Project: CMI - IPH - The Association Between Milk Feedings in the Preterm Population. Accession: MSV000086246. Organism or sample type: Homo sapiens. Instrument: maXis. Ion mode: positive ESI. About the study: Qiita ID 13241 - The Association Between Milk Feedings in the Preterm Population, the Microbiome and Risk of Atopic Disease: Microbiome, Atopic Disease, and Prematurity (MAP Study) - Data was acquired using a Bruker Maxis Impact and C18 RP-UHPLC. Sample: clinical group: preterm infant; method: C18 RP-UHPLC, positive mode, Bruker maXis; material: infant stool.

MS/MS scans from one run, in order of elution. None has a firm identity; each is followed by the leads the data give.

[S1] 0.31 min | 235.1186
110.0713/100 [C5H8N3+ histidine immonium]
235.1194/56 [precursor]
162.1020/12 [C9H12N3+]
82.0530/11
207.1240/10 [C10H15N4O+]
154.0730/8
83.0607/6 [C4H7N2+ (*Cc1cnc[nH]1)]
121.0396/5 [C6H5N2O+]
217.1111/5 [C11H13N4O+]
70.0671/5 [C4H8N+ pyrrolinium (proline/pyrrolidine immonium)]
93.0442/5 [C5H5N2+]
166.0606/4 [C7H8N3O2+]
81.0448/4 [C4H5N2+ (*Cc1cnc[nH]1)]
138.0663/4 [C6H8N3O+]
111.0745/3
137.0703/3
129.0504/3
164.9856/2
153.0675/2
190.0996/2
144.9960/2
162.9875/2
94.0461/2
218.0905/2
What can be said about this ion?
Likely Cyclo(his-pro), O=C1C(Cc2cnc[nH]2)N=C(O)C2CCCN12 (C11H14N4O2, [M+H]+). Likely class: Carboxylic acids and derivatives. Estimated probability 0.86.
Structure candidates for C11H14N4O2 [M+H]+, most likely first: 86% Cyclo(his-pro), O=C1C(Cc2cnc[nH]2)N=C(O)C2CCCN12; 14% other

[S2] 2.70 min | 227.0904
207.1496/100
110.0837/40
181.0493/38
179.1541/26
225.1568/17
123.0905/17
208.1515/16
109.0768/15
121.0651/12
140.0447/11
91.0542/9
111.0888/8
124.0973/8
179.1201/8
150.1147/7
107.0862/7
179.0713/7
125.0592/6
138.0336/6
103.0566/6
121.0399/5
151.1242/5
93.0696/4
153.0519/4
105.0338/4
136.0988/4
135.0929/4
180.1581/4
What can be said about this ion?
The ion is C11H15O5+. A better scan would help confirm this. Some main peaks are unassigned, so the spectrum may be mixed.

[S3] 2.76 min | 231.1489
121.0646/100 [C8H9O+]
111.0917/59 [C6H11N2+]
103.0549/27 [C8H7+]
231.1488/19 [precursor]
93.0700/15 [C7H9+]
91.0541/13 [C7H7+]
122.0680/5
104.0577/4
77.0389/3
98.9758/3
112.0949/2
70.0643/2
105.0403/1
92.0577/1
153.0890/1
95.0502/1
124.0974/1
79.0551/1
150.9351/1
106.0352/1
Identity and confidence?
Best ion formula, uncertain: C14H19N2O+. A better scan would help confirm this. Estimated probability 0.75.

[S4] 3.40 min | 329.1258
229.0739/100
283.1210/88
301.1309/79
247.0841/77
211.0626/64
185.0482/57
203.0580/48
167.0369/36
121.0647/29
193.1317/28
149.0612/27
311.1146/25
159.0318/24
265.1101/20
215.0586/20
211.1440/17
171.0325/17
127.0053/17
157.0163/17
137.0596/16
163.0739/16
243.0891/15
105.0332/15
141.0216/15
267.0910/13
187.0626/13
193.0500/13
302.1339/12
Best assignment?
Reads as metal adduct ion. A better scan would help confirm this. Estimated probability 0.66.

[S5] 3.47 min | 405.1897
167.0695/100 [C9H11O3+]
163.0759/17 [C10H11O2+]
193.0856/16 [C11H13O3+]
168.0728/11
161.0583/9 [C10H9O2+]
105.0714/6 [C8H9+]
403.2557/6
121.0658/6 [C8H9O+]
247.0876/6
131.0512/5 [C9H7O+]
403.2089/5
149.0582/4
178.0590/4
Best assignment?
Likely formula C22H28O7 ([M+H]+, ion C22H29O7+). Estimated probability 0.72.
Structure candidates, most likely first: 30% COc1cc(CCC(=O)CC(O)CCc2cc(OC)c(O)c(OC)c2)ccc1O as [M+H]+; 9% COc1cc(CCC2CC(O)CC(c3cc(OC)c(O)c(OC)c3)O2)ccc1O as [M+H]+; 4% 5,5'-Dimethoxysecoisolariciresinol, COc1cc(CC(CO)C(CO)Cc2cc(OC)c(O)c(OC)c2)cc(OC)c1O as [M+H-H2O]+; 57% other

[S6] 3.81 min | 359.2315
359.2309/100 [precursor]
239.1745/63 [C13H23N2O2+]
121.0643/42 [C8H9O+]
221.1632/22 [C13H21N2O+]
240.1778/9
105.0332/4 [C7H5O+]
93.0704/4 [C7H9+]
163.0748/3 [C10H11O2+]
103.0540/3 [C8H7+]
222.1674/3
341.2233/3 [C21H29N2O2+]
122.0683/2
193.1681/1
91.0523/1
104.0569/1
137.0966/1
164.0854/1
267.1225/1
181.0435/1
285.0638/1
What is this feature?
Likely formula C21H30N2O3 ([M+H]+, ion C21H31N2O3+). Estimated probability 0.73.

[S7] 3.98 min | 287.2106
167.1534/100 [C10H19N2+]
121.0643/85 [C8H9O+]
287.2109/48 [precursor]
103.0534/11 [C8H7+]
168.1561/11
93.0690/9 [C7H9+]
122.0673/7
91.0536/7 [C7H7+]
110.0826/4
95.0482/3
130.9999/3
121.1018/2
105.0354/2
149.0132/2
151.1178/2
197.0508/2
77.0377/2
109.0990/2
124.0997/2
98.9764/2
145.0195/2
97.0746/2
259.0792/2
107.0507/1
Identity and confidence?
Best ion formula, uncertain: C18H27N2O+. Estimated probability 0.73.

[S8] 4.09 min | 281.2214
263.2101/100 [C16H27N2O+]
107.0487/48 [C7H7O+]
281.2204/45 [precursor]
235.2141/26
264.2140/17
152.1294/15
105.0324/8 [C7H5O+]
165.1382/7 [C10H17N2+]
279.1542/4
139.0056/3
149.0222/3
179.1562/3
178.9998/3
189.1257/2
178.1424/2
149.0562/2
197.0149/2
121.0633/2
133.0659/2
166.1428/2
209.0680/2
Identity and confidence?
Best ion formula, uncertain: C16H29N2O2+. Estimated probability 0.50.

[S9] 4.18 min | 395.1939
229.1318/100 [C9H22KN2O2+]
121.0650/49 [C8H9O+]
247.0832/25 [C11H16KN2O2+]
303.1110/18
229.0726/14
393.2216/14
230.1352/12
211.0618/12
265.0963/10 [C11H18KN2O3+]
109.0754/8 [C6H9N2+]
105.0351/7 [C7H5O+]
122.0681/7
131.0024/7 [C5H4KN2+]
209.0752/6 [C13H14K+]
395.1948/6 [precursor]
237.1040/6 [C15H18K+]
149.0566/5 [C4H9N2O4+]
207.0995/5 [C7H15N2O5+]
179.0059/4 [C2H8KN2O5+]
213.1008/4
221.1054/4
105.0703/4
191.0587/4
266.0976/4
393.1850/4
209.1147/4
212.0665/3
305.1606/3
What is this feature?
Likely formula C18H32N2O5 ([M+K]+, ion C18H32KN2O5+). Likely class: Carboxylic acids and derivatives. This ion alone may not settle the call. Estimated probability 0.85.

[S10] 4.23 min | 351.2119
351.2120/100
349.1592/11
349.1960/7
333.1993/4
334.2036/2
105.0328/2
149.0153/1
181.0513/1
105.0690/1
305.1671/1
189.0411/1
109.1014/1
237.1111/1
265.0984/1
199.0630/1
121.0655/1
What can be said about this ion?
Best ion formula, uncertain: C18H32NaO5+.

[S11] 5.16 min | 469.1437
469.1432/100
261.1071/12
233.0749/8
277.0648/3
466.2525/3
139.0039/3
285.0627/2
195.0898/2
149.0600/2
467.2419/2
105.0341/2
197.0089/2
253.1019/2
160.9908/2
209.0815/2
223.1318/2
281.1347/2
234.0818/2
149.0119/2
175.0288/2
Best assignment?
Best ion formula, uncertain: C23H26NaO9+. This ion alone may not settle the call.

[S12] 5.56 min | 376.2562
376.2561/100
302.1837/36 [C17H24N3O2+]
292.1991/29
209.1268/23 [C11H17N2O2+]
293.1855/15 [C16H25N2O3+]
275.1721/15
218.1262/9
303.1861/8
208.1423/6
125.0695/5 [C6H9N2O+]
147.0432/4
358.2465/4 [C21H32N3O2+]
294.1893/4
210.1270/3
276.1770/3
126.0538/3 [C6H8NO2+]
219.1117/2 [C12H15N2O2+]
149.0579/2
343.2231/1
304.1895/1
105.0313/1
359.2441/1
135.0530/1
191.1137/1
274.1852/1
123.0777/1
157.0160/1
149.0115/1
Annotation?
Best ion formula, uncertain: C21H34N3O3+. Estimated probability 0.63.
Structure candidates for C21H33N3O3 [M+H]+, most likely first: 43% CC(C)(C)C(=O)Nc1cc(NC(=O)C(C)(C)C)cc(NC(=O)C(C)(C)C)c1; 4% CC(C)CC(=O)Nc1cc(NC(=O)C(C)(C)C)cc(NC(=O)C(C)(C)C)c1; 53% other

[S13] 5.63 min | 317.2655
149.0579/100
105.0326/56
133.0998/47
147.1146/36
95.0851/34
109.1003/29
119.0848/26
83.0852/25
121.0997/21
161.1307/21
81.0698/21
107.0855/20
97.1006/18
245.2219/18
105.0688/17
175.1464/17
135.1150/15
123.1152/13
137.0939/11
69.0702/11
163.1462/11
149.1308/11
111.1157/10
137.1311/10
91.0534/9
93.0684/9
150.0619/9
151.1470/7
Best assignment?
The ion is C18H37O4+.

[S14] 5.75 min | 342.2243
105.0320/100 [C7H5O+]
163.0730/44
86.0967/42 [C5H12N+]
132.1004/19 [C6H14NO2+]
106.0359/16
147.1149/12
123.0783/11
105.0689/11 [C8H9+]
133.0994/11
139.0044/10
97.0635/9 [C6H9O+]
165.1272/9 [C11H17O+]
123.0397/9
193.1208/9 [C12H17O2+]
137.0931/9
107.0816/9
175.0244/8
109.1000/7 [C8H13+]
95.0835/7
111.0451/7 [C6H7O2+]
137.0587/7 [C8H9O2+]
79.0542/6 [C6H7+]
151.1113/5 [C10H15O+]
157.0144/5 [C6H5O5+]
193.0315/5
87.0988/5
153.0197/5 [C7H5O4+]
109.0620/5
What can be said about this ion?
Likely formula C18H31NO5 ([M+H]+, ion C18H32NO5+). Likely class: Carboxylic acids and derivatives. A better scan would help confirm this. Estimated probability 0.78.

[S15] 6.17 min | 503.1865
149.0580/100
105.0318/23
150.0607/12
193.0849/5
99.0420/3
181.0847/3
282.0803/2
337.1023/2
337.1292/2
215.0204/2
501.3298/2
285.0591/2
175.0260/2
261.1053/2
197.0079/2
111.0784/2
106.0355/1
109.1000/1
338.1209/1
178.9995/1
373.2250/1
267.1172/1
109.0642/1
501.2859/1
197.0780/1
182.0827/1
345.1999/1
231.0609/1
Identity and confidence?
Best ion formula, uncertain: C26H31O10+. A better scan would help confirm this. Some main peaks are unassigned, so the spectrum may be mixed.
